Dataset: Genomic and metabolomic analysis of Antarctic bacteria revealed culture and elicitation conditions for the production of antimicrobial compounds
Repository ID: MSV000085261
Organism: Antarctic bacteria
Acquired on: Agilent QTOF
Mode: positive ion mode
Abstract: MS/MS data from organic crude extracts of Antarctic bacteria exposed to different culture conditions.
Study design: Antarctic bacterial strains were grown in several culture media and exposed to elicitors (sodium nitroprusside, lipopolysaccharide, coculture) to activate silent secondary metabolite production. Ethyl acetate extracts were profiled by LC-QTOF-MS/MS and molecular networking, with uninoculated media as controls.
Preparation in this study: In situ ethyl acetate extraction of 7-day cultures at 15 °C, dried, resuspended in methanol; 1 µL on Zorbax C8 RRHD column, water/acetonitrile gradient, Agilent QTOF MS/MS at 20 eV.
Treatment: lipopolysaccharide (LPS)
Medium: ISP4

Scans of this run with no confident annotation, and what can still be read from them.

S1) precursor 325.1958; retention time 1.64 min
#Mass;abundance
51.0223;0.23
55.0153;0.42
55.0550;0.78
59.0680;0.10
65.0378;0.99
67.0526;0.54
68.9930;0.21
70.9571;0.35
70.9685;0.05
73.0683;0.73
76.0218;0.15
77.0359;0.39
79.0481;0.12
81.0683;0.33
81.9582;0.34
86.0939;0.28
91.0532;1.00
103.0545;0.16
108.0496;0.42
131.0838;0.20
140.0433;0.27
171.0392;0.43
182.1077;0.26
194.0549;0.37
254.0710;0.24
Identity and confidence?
Fragments with one fitting formula: 103.0545 C8H7+, 55.0550 C4H7+. No confident formula. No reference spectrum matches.

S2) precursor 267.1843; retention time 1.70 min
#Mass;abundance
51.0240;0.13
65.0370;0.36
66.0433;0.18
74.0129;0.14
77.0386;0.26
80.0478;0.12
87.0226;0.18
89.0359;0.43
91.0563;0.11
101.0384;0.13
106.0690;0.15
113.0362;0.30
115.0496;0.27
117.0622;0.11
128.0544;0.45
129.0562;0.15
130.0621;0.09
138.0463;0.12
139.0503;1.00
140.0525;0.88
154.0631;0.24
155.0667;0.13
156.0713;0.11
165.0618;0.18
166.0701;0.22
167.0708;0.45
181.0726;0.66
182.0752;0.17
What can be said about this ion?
Likely calcium adduct ion: CaC14H29NO+.

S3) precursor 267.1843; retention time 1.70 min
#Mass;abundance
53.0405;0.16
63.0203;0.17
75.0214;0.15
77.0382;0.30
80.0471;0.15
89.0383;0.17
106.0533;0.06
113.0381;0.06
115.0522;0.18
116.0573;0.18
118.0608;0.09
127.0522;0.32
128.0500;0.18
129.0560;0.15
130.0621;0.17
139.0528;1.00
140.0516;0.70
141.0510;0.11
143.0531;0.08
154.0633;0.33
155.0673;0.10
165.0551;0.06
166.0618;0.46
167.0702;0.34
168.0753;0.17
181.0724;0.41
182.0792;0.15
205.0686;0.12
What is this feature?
Likely calcium adduct ion: CaC14H29NO+.

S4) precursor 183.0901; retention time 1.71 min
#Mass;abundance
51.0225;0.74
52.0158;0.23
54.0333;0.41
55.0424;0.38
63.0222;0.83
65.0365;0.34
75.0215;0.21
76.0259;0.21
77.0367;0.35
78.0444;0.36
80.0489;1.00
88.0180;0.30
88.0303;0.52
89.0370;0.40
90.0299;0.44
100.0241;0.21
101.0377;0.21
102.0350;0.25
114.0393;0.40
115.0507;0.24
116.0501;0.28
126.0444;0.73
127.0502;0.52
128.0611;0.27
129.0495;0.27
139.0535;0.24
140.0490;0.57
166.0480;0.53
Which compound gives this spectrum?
Ion C12H11N2+, likely [M+H]+ of C12H10N2; structure open. A better scan would help confirm this.
Chance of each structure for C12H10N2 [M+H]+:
  5,10-dihydrophenazine, c1ccc2c(c1)Nc1ccccc1N2: 7%
  9H-carbazol-3-amine, Nc1ccc2[nH]c3ccccc3c2c1: 5%
  none of these: 88%

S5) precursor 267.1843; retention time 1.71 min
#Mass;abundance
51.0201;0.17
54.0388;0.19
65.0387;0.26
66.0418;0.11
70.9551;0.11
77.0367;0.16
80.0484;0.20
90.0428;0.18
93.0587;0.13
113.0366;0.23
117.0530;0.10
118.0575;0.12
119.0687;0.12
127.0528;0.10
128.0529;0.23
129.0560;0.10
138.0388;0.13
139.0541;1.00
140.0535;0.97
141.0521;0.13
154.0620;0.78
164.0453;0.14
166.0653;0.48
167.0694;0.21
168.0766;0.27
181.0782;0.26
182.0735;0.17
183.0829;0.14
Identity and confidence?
Likely calcium adduct ion: CaC14H29NO+.

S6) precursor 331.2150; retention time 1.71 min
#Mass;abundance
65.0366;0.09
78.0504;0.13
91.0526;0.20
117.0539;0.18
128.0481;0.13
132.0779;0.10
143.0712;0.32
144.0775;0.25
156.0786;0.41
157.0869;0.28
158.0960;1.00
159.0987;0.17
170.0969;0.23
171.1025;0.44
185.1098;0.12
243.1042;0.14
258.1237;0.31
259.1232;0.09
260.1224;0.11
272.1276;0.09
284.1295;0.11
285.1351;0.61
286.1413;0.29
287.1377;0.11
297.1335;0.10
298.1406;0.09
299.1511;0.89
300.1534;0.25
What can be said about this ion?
Tentatively CN1C(=CC2=[N+](C)c3ccccc3C2(C)C)C(C)(C)c2ccccc21 (C23H27N2, [M]+). Much of the strong signal is not assigned to this ion.

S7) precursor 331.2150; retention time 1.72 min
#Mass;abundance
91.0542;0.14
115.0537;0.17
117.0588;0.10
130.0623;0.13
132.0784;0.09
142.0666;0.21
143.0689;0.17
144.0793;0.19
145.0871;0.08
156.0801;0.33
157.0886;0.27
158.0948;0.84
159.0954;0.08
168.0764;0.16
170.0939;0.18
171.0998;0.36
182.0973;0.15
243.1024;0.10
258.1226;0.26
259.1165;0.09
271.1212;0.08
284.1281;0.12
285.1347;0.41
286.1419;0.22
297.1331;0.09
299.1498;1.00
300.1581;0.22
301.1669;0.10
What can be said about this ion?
Tentative composition C23H27N2+. Much of the strong signal is not assigned to this ion.

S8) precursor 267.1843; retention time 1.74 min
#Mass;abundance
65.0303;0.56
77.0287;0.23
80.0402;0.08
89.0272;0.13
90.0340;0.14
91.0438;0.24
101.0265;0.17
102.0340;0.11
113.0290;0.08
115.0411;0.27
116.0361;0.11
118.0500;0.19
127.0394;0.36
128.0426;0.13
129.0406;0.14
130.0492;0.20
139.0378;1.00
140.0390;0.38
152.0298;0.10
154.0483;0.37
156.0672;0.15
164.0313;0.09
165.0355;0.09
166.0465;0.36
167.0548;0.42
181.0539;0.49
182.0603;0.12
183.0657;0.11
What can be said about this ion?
Tentative composition C18H23N2+. A better scan would help confirm this. Much of the strong signal is not assigned to this ion.

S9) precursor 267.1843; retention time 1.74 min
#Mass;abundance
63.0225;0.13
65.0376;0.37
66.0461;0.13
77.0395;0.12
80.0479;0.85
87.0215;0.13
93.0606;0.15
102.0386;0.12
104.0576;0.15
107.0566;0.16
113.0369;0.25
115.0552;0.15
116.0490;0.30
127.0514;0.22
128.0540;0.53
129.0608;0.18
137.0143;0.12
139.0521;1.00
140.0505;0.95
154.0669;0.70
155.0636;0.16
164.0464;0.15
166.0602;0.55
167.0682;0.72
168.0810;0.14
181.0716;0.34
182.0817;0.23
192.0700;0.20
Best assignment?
Likely calcium adduct ion: CaC14H29NO+.

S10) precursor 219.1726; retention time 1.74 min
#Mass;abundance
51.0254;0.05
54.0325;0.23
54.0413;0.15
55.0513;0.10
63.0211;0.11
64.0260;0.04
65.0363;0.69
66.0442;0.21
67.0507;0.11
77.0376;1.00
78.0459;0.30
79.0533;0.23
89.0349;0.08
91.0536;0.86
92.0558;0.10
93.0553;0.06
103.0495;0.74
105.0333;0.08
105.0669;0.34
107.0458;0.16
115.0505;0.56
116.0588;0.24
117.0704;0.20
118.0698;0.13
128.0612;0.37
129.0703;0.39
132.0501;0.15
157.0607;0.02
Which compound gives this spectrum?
Composition C15H23O+; not identified further. A better scan would help confirm this. Much of the strong signal is not assigned to this ion.

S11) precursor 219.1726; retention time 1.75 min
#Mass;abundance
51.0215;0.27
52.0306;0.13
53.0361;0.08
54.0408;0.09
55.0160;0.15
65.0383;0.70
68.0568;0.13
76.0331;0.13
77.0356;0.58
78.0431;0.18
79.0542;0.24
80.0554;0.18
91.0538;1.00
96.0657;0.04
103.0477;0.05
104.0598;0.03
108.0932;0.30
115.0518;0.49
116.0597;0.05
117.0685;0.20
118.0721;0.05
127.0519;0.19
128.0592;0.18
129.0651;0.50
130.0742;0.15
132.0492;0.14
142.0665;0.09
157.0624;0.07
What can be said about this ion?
Composition C15H23O+; not identified further. A better scan would help confirm this. Much of the strong signal is not assigned to this ion.

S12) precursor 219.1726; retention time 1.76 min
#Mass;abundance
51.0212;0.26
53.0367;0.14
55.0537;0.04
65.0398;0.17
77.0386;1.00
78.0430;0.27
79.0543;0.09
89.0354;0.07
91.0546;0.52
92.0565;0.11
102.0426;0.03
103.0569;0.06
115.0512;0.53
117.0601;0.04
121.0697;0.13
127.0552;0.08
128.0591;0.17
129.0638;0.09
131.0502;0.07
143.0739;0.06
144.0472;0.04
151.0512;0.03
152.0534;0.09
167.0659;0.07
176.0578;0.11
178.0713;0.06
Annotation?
Composition C15H23O+; not identified further. A better scan would help confirm this.

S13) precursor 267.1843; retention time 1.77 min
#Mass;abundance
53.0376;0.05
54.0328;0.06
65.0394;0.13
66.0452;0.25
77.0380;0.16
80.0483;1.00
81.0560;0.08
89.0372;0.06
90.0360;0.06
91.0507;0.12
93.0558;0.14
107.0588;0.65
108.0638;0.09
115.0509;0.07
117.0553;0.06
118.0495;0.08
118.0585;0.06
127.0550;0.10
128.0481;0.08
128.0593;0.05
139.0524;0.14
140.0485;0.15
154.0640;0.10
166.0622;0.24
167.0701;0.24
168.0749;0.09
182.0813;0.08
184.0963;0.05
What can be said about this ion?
Composition C18H23N2+; not identified further. A better scan would help confirm this.

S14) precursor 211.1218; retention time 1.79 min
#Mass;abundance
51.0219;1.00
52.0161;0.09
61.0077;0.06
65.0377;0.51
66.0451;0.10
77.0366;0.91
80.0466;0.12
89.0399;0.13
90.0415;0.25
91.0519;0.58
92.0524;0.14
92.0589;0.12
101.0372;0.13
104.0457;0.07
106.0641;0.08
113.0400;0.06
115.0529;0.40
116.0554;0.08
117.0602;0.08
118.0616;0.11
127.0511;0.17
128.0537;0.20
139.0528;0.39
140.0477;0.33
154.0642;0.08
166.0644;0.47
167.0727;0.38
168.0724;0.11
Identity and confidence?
Neutral losses: C2H7N to 166.0644. Ion C14H15N2+, likely [M+H]+ of C14H14N2; structure open.
Chance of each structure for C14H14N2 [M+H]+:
  N,N-diphenylaziridin-1-amine, c1ccc(N(c2ccccc2)N2CC2)cc1: 7%
  2-ethenyl-1,1-diphenylhydrazine, C=CNN(c1ccccc1)c1ccccc1: 5%
  none of these: 88%

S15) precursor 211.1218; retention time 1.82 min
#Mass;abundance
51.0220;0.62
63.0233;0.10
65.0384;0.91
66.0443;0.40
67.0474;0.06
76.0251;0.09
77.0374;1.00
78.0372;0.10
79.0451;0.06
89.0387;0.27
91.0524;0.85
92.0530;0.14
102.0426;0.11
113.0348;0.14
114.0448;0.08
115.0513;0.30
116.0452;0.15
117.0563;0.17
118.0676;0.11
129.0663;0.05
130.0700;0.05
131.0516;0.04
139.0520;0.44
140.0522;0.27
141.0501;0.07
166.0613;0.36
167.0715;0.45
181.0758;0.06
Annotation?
Ion C14H15N2+, likely [M+H]+ of C14H14N2; structure open.
Chance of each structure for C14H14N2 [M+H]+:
  N,N-diphenylaziridin-1-amine, c1ccc(N(c2ccccc2)N2CC2)cc1: 7%
  2-ethenyl-1,1-diphenylhydrazine, C=CNN(c1ccccc1)c1ccccc1: 5%
  none of these: 88%

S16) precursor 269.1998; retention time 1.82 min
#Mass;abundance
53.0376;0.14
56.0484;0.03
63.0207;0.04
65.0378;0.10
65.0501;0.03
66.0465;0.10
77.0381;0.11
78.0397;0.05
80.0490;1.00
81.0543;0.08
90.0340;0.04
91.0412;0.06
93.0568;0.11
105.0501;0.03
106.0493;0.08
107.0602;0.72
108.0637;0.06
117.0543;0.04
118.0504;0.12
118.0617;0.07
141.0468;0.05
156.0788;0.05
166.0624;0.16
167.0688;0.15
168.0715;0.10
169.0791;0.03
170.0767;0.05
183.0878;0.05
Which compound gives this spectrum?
Likely 6PPD, CC(C)CC(C)Nc1ccc(Nc2ccccc2)cc1 (C18H24N2, [M+H]+). Class: Organonitrogen compounds.
Chance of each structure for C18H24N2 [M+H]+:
  6PPD, CC(C)CC(C)Nc1ccc(Nc2ccccc2)cc1: 88%
  4-N-hexan-2-yl-1-N-phenylbenzene-1,4-diamine, CCCCC(C)Nc1ccc(Nc2ccccc2)cc1: 4%
  none of these: 8%

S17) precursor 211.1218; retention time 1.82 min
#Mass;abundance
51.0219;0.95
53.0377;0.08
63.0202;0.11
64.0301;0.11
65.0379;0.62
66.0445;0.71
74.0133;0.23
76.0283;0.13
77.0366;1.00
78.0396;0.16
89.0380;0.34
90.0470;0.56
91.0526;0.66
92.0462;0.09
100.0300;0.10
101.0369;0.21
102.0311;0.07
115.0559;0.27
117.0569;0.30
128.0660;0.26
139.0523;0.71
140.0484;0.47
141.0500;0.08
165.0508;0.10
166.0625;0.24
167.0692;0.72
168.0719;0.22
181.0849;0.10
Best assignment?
Ion C14H15N2+, likely [M+H]+ of C14H14N2; structure open.
Chance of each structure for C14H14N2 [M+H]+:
  N,N-diphenylaziridin-1-amine, c1ccc(N(c2ccccc2)N2CC2)cc1: 7%
  2-ethenyl-1,1-diphenylhydrazine, C=CNN(c1ccccc1)c1ccccc1: 5%
  none of these: 88%

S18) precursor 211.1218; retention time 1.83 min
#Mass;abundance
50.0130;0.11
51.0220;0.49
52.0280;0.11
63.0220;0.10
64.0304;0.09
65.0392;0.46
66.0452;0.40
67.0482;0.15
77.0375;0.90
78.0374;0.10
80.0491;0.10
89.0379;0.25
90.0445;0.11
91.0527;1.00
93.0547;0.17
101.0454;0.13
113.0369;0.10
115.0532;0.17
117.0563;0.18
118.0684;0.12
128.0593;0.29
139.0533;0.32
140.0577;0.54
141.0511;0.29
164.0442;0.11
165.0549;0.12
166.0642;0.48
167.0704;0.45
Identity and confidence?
Neutral losses: C2H7N to 166.0642. Ion C14H15N2+, likely [M+H]+ of C14H14N2; structure open.
Chance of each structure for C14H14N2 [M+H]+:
  N,N-diphenylaziridin-1-amine, c1ccc(N(c2ccccc2)N2CC2)cc1: 7%
  2-ethenyl-1,1-diphenylhydrazine, C=CNN(c1ccccc1)c1ccccc1: 5%
  none of these: 88%

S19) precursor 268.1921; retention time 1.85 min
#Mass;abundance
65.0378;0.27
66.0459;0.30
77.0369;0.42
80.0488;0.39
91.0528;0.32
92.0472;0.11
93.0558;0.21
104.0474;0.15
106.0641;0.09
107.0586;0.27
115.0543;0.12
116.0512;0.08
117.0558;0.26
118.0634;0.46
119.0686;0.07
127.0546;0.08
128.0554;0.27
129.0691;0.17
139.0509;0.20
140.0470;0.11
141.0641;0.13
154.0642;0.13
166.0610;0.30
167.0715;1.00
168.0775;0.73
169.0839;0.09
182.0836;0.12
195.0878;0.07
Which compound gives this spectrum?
No confident formula. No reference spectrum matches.
